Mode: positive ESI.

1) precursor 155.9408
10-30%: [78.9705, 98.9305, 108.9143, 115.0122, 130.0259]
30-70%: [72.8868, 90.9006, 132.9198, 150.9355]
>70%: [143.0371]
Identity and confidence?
Reads as inorganic or metal-containing ion. Eluted at 140 s.

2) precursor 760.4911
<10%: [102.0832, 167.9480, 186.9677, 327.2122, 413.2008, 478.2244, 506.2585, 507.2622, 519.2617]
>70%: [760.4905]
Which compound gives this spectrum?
Tentatively the lipid PE 36:5 (C41H72NO8P, [M+Na]+). Eluted at 550 s.

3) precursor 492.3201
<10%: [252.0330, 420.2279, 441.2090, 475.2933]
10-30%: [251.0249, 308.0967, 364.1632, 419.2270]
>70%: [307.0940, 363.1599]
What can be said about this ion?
Candidate ion formulas, none certain: C30H42N3O3+, score 0.09. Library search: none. Eluted at 334 s.

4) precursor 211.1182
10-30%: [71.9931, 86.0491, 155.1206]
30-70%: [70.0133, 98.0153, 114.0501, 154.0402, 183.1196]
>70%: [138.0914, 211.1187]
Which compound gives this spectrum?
No confident formula. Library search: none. Eluted at 167 s.

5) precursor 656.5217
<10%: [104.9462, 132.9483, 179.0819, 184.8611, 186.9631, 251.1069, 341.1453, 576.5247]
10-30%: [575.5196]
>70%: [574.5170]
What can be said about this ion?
Reads as inorganic or metal-containing ion. Eluted at 494 s.

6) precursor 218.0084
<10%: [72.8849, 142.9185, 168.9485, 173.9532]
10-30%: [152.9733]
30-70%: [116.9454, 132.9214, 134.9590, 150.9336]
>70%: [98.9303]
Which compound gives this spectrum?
Reads as inorganic or metal-containing ion. Eluted at 69 s.

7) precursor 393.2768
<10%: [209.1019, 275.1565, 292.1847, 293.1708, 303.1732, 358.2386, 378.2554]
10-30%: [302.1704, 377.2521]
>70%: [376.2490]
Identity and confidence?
Losses from the precursor: NH3 to 376.2490. Candidate ion formulas, none certain: C20H38N2NaO4+, score 0.83; C19H41N2O4S+, score 0.17. Top candidate: [M+Na]+ of C20H38N2O4. Under C20H38N2NaO4+: fragments: 376.2490 C20H35NNaO4+, 293.1708 C15H26NaO4+. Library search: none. Eluted at 266 s.

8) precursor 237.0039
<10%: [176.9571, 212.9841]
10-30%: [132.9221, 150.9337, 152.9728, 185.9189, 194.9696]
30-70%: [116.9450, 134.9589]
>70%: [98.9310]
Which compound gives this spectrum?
Reads as inorganic or metal-containing ion. Eluted at 597 s.

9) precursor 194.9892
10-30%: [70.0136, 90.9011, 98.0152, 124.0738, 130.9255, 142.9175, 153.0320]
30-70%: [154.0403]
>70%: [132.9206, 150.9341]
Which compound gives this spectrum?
Reads as inorganic or metal-containing ion. Eluted at 115 s.

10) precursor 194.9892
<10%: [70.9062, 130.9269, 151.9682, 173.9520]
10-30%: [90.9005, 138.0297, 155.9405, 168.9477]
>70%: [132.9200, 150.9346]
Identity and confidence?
Reads as inorganic or metal-containing ion. Eluted at 141 s.

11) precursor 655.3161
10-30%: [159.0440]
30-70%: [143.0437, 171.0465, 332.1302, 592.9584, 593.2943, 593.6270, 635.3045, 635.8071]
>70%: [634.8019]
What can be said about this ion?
Losses from the precursor: HF to 635.3045. No confident formula. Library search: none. Eluted at 153 s.

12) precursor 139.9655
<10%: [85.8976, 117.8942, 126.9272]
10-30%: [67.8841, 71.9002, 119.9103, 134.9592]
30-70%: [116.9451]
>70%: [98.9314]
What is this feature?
Reads as inorganic or metal-containing ion. Eluted at 580 s.

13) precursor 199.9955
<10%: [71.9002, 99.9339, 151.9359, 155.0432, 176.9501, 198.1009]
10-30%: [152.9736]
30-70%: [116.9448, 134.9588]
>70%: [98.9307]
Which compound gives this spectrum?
Reads as inorganic or metal-containing ion. Eluted at 114 s.

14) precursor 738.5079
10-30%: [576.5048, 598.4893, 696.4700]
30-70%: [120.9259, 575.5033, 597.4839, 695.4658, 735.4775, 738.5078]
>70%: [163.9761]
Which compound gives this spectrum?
Tentative composition C41H73NO8P+. Eluted at 403 s.

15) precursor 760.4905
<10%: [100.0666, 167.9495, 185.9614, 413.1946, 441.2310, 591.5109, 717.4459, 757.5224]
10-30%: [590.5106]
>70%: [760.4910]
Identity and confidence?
Tentative composition C41H72NNaO8P+. Eluted at 469 s.

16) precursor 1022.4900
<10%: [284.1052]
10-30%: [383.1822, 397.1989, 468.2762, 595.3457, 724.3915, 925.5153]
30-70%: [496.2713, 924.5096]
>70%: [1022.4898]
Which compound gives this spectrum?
Losses from the precursor: H3PO4 to 924.5096. No confident formula. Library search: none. Eluted at 182 s.

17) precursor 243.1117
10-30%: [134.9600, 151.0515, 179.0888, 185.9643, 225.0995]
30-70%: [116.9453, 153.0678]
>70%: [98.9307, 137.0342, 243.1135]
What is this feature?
C14H15N2O2+; most likely C14H14N2O2 as [M+H]+. No structure assigned. Much of the strong signal is not assigned to this ion. Eluted at 91 s.

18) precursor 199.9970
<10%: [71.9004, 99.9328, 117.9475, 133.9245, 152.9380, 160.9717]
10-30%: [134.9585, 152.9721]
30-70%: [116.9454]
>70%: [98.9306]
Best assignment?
Reads as inorganic or metal-containing ion. Eluted at 238 s.

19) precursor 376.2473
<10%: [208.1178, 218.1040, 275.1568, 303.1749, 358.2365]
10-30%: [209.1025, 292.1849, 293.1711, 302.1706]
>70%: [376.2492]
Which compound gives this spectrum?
Losses from the precursor: H2O to 358.2365. Candidate ion formulas, none certain: C17H34N3O6+, score 0.14. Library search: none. Eluted at 266 s.

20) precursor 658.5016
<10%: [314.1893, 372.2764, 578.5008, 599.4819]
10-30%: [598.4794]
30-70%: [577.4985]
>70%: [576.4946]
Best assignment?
Losses from the precursor: C2H4O2 to 598.4794. Candidate ion formulas, none certain: C40H68NO6+, score 0.09. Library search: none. Eluted at 441 s.

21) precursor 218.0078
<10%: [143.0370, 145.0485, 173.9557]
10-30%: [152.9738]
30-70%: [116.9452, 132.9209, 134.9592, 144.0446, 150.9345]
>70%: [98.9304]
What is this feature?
Reads as inorganic or metal-containing ion. Eluted at 90 s.

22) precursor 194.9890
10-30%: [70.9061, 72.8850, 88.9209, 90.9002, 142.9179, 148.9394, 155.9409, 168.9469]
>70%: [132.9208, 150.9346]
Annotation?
Reads as inorganic or metal-containing ion. Eluted at 87 s.

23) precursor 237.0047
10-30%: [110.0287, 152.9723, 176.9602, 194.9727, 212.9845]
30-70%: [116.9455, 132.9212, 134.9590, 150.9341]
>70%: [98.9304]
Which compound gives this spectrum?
Reads as inorganic or metal-containing ion. Eluted at 65 s.

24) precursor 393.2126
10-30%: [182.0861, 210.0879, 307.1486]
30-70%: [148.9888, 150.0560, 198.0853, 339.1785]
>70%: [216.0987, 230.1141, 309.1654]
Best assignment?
Losses from the precursor: 3 H2O to 339.1785. No confident formula. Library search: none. Eluted at 100 s.

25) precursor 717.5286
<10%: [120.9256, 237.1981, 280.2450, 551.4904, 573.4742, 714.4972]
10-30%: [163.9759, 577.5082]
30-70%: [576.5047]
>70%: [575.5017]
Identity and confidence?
The ion is C39H75NO8P+. Class: Glycerophospholipids. What was isolated is the M+1 isotope of that ion. Eluted at 409 s.

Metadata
Sample origin: Xenorhabdus hominickii
Instrument: impact HD
Medium: DSMZ medium 830
Setting: growth temperature 28 C
Strain: DSM 17903
Extract: methanol
Dataset: Untargeted LC-MS/MS bacterial exometabolome
